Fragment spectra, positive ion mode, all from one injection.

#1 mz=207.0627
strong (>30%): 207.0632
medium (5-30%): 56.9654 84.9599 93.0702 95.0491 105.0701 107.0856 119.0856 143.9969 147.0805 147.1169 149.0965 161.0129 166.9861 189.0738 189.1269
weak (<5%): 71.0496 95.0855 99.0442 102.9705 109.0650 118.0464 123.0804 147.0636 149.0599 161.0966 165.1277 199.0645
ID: Composition C9H12NaO4+; not identified further. Another ion of the same compound would help confirm this. RT 1.0 min.

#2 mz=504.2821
strong (>30%): 70.0655 [C4H8N+] 98.0602 [C5H8NO+] 126.0551 [C6H8NO2+] 195.1130 [C10H15N2O2+] 213.1237 [C10H17N2O3+] 310.1758 [C15H24N3O4+] 504.2814 [C25H38N5O6+ precursor]
medium (5-30%): 116.0707 [C5H10NO2+] 140.0685 167.1179 [C9H15N2O+] 407.2290 [C20H31N4O5+ (loss of C5H7NO)]
weak (<5%): 67.9985 169.8307 311.1784 313.1835 316.9498 361.2227
ID: Tentatively O=C(O)C1CCCN1C(=O)C1CCCN1C(=O)C1CCCN1C(=O)C1CCCN1C(=O)C1CCCN1 or a related isomer (C25H37N5O6, [M+H]+). Estimated probability 0.70. RT 1.1 min.
Chance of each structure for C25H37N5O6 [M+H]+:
- 0.70 O=C(O)C1CCCN1C(=O)C1CCCN1C(=O)C1CCCN1C(=O)C1CCCN1C(=O)C1CCCN1
- 0.30 something else

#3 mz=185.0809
strong (>30%): 84.9599 85.0650 [C5H9O+] 125.0598 [C7H9O2+ (loss of C2H4O2)]
medium (5-30%): 79.0545 [C6H7+] 81.0701 [C6H9+] 93.0700 [C7H9+ (loss of C2H4O4)] 95.0493 [C6H7O+ (loss of C3H6O3)] 95.0856 [C7H11+ (loss of C2H2O4)] 97.0649 [C6H9O+ (loss of C3H4O3)] 102.9703 107.0856 [C8H11+ (loss of CH2O4)] 109.0649 [C7H9O+ (loss of C2H4O3)] 111.0805 [C7H11O+ (loss of C2H2O3)] 121.0649 [C8H9O+ (loss of CH2O2 + H2O)] 121.1013 123.0805 125.0961 131.0856 139.0755 [C8H11O2+ (loss of CH2O2)] 141.0547 [C7H9O3+ (loss of C2H4O)] 143.9970 149.0599 [C9H9O2+ (loss of 2 H2O)] 149.0963 153.0549 [C8H9O3+ (loss of CH4O)] 162.0074 167.0705 [C9H11O3+ (loss of H2O)] 167.1069 185.0813 [C9H13O4+ precursor]
ID: Ion C9H13O4+, likely [M+H]+ of C9H12O4; structure open. Estimated probability 0.83. RT 1.1 min.

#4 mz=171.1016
strong (>30%): 72.0448 79.0545 [C6H7+ (loss of C3H8O3)] 81.0702 [C6H9+ (loss of C3H6O3)] 89.0711 93.0700 [C7H9+ (loss of C2H6O3)] 97.0649 [C6H9O+ (loss of C3H6O2)] 107.0492 [C7H7O+ (loss of C2H8O2)] 107.0857 [C8H11+ (loss of CH2O2 + H2O)] 109.0649 [C7H9O+ (loss of C2H6O2)] 111.0442 [C6H7O2+ (loss of C3H8O)] 125.0599 [C7H9O2+ (loss of C2H6O)] 125.0962 139.0391 148.9772 153.0549 153.0912 [C9H13O2+ (loss of H2O)]
medium (5-30%): 55.0184 [C3H3O+] 55.0548 [C4H7+] 56.9653 83.0495 [C5H7O+ (loss of C4H8O2)] 83.0857 [C6H11+ (loss of C3H4O3)] 88.9528 95.0492 [C6H7O+ (loss of C3H8O2)] 111.0806 [C7H11O+ (loss of C2H4O2)] 117.0385 130.9665 135.0441 137.0180
ID: Ion C9H15O3+, likely [M+H]+ of C9H14O3; structure open. Estimated probability 0.89. RT 1.1 min.

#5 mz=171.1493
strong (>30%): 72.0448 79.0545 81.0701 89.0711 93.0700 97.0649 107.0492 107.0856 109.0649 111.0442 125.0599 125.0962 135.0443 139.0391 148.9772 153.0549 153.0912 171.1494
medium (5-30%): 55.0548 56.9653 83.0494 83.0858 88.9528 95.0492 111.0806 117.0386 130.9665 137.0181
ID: Ion C9H19N2O+, likely [M+H]+ of C9H18N2O; structure open. Some main peaks are unassigned, so the spectrum may be mixed. RT 1.1 min.

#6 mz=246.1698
strong (>30%): 187.0967 [C9H15O4+ (loss of C3H9N)] 246.1701 [C12H24NO4+ precursor]
medium (5-30%): 60.0814 [C3H10N+] 69.0702 [C5H9+] 95.0493 [C6H7O+] 97.0651 [C6H9O+] 99.0442 [C5H7O2+] 109.0644 [C7H9O+] 111.0806 [C7H11O+] 113.0599 [C6H9O2+] 115.0755 [C6H11O2+] 123.0806 125.0599 [C7H9O2+] 127.0757 [C7H11O2+] 149.0961 151.0757 [C9H11O2+ (loss of C3H13NO2)] 165.0912 [C10H13O2+ (loss of C2H11NO2)] 169.0860 [C9H13O3+ (loss of C3H11NO)] 183.1020 [C10H15O3+ (loss of C2H9NO)] 187.0290 193.0858 199.0644 205.0387 211.0969 217.0753 229.1079
weak (<5%): 95.0857 [C7H11+] 133.0649 [C9H9O+]
ID: Ion C12H24NO4+, likely [M]+ of C12H24NO4; structure open. Estimated probability 0.74. RT 1.1 min.
Chance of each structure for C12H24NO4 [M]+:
- 0.12 2-(6-carboxyhexanoyloxy)ethyl-trimethylazanium, C[N+](C)(C)CCOC(=O)CCCCCC(=O)O (in silico)
- 0.88 something else

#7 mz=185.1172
strong (>30%): 84.9599 85.0650 [C5H9O+] 109.0649 [C7H9O+ (loss of C3H8O2)] 125.0598 [C7H9O2+ (loss of C3H8O)]
medium (5-30%): 79.0545 [C6H7+] 81.0701 [C6H9+] 93.0701 [C7H9+ (loss of C3H8O3)] 95.0856 [C7H11+ (loss of C3H6O3)] 97.0650 [C6H9O+ (loss of C4H8O2)] 102.9704 107.0856 [C8H11+ (loss of C2H6O3)] 111.0806 [C7H11O+ (loss of C3H6O2)] 117.9800 120.9810 121.0648 [C8H9O+ (loss of C2H8O2)] 121.1012 123.0806 125.0962 131.0858 [C10H11+ (loss of 3 H2O)] 139.0755 [C8H11O2+ (loss of C2H6O)] 141.0549 [C7H9O3+ (loss of C3H8)] 143.9969 149.0599 149.0962 151.0755 [C9H11O2+ (loss of CH6O)] 162.0073 167.0705 167.1068 [C10H15O2+ (loss of H2O)]
ID: Ion C10H17O3+, likely [M+H]+ of C10H16O3; structure open. Estimated probability 0.85. RT 1.1 min.

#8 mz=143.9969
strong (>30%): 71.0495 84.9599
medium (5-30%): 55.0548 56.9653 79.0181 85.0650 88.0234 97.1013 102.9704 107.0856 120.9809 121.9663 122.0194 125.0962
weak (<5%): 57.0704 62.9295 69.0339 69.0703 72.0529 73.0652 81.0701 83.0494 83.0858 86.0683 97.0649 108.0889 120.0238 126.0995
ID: Reads as calcium adduct ion (CaC3H6NO3+). Estimated probability 0.54. RT 1.1 min.

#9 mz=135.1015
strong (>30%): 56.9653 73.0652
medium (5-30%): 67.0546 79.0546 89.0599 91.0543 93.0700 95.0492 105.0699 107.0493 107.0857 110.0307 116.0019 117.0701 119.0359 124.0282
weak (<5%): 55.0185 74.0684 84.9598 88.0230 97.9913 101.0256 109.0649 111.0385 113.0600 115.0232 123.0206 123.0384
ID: Tentatively 2-(2-Ethoxyethoxy)ethanol, CCOCCOCCO (C6H14O3, [M+H]+). RT 1.1 min.

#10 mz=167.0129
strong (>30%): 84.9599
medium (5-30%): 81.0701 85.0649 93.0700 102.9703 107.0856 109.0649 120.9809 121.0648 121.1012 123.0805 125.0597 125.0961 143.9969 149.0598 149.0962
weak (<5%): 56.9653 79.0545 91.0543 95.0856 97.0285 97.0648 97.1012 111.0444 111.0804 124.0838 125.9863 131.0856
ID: Reads as calcium adduct ion (CaC5H7N2O2+). Estimated probability 0.54. RT 1.2 min.

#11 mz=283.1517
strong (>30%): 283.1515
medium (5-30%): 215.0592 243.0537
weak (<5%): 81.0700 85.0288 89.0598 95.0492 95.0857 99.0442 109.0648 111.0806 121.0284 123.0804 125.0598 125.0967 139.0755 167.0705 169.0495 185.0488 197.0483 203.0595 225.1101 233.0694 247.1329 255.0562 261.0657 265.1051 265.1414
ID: Ion C13H24NaO5+, likely [M+Na]+ of C13H24O5; structure open. RT 1.2 min.

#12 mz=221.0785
strong (>30%): 90.9768 221.0777 [C10H14NaO4+ precursor]
medium (5-30%): 56.9652 58.0656 81.0700 [C6H9+] 84.9599 85.0648 [C5H9O+] 95.0855 [C7H11+] 97.0285 [C5H5O2+] 97.0650 [C6H9O+] 99.0440 [C5H7O2+] 109.0646 [C7H9O+] 119.0492 [C8H7O+] 123.0417 [C5H8NaO2+ (loss of C5H6O2)] 123.0804 125.0599 [C7H9O2+ (loss of C3H5NaO2)] 133.1012 139.0751 [C8H11O2+ (loss of C2H3NaO2)] 143.0708 [C7H11O3+ (loss of C3H3NaO)] 157.0175 167.0705 [C9H11O3+ (loss of CH3NaO)] 167.1069 175.0280 181.0497 181.0838 185.0813 [C9H13O4+ (loss of CHNa)] 193.0383 203.0662
ID: Ion C10H14NaO4+, likely [M+Na]+ of C10H14O4; structure open. Another ion of the same compound would help confirm this. Estimated probability 0.81. RT 1.2 min.

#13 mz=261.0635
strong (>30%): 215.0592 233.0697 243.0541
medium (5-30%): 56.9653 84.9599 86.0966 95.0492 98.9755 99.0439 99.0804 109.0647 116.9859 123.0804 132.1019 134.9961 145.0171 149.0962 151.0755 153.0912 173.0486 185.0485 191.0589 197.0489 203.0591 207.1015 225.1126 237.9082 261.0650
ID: Reads as metal adduct ion. Estimated probability 0.63. RT 1.2 min.

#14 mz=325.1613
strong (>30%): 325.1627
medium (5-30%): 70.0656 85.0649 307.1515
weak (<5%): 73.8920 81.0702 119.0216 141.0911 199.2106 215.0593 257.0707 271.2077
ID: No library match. Ranked ion formulas (unconfirmed): C12H25N2O8+ 0.26. Neutral losses: H2O to 307.1515. Low-mass fragments fit 81.0702 C6H9+, 70.0656 C4H8N+. Often a marker: 70.0656 (proline immonium); isomers are possible. RT 1.2 min.

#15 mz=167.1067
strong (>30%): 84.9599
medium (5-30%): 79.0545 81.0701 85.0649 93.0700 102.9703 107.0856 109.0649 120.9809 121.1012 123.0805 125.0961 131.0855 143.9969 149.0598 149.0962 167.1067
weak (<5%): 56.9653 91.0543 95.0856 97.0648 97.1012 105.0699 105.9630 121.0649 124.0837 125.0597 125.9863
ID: Ion C10H15O2+, likely [M+H]+ of C10H14O2; structure open. Some main peaks are unassigned, so the spectrum may be mixed. RT 1.2 min.

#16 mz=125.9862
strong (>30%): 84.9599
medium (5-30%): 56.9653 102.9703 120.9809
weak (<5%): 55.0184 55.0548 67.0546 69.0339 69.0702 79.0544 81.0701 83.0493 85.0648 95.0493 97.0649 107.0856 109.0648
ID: Reads as calcium adduct ion (CaC3H4NO2+). Estimated probability 0.65. RT 1.2 min.

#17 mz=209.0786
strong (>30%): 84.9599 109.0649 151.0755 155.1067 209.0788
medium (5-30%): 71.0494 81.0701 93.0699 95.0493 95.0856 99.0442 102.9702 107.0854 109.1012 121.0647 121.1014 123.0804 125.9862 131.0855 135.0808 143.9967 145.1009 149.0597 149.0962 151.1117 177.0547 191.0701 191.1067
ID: Composition C9H14NaO4+; not identified further. Another ion of the same compound would help confirm this. RT 1.2 min.

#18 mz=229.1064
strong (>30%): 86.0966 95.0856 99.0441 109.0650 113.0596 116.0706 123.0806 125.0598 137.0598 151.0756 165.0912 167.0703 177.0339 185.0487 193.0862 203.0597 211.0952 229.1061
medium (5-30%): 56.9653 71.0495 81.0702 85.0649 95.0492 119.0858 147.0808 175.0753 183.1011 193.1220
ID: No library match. Formula: undetermined. Neutral losses: H2O to 211.0952, 2 H2O to 193.0862, 3 H2O to 175.0753, CH2O2 + H2O to 165.0912. Low-mass fragments fit 119.0858 C9H11+, 95.0856 C7H11+, 86.0966 C5H12N+, 81.0702 C6H9+, 71.0495 C4H7O+. Often a marker: 86.0966 (leucine or isoleucine immonium); isomers are possible. RT 1.2 min.

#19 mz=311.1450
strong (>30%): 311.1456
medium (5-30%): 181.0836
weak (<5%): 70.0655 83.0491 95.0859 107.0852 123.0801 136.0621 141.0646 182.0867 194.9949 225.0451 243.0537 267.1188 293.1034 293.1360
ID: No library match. Formula: undetermined. Neutral losses: H2O to 293.1360. Low-mass fragments fit 107.0852 C8H11+, 95.0859 C7H11+, 70.0655 C4H8N+. RT 1.3 min.

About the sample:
Sample origin: Homo sapiens
Instrument: Q Exactive
Run details: method: C18 positive ESI, Q Exactive; extract: ethanol-water (9:1); clinical group: healthy; material: oral cavity
Title: Amerindians UrbanizationGradient
Repository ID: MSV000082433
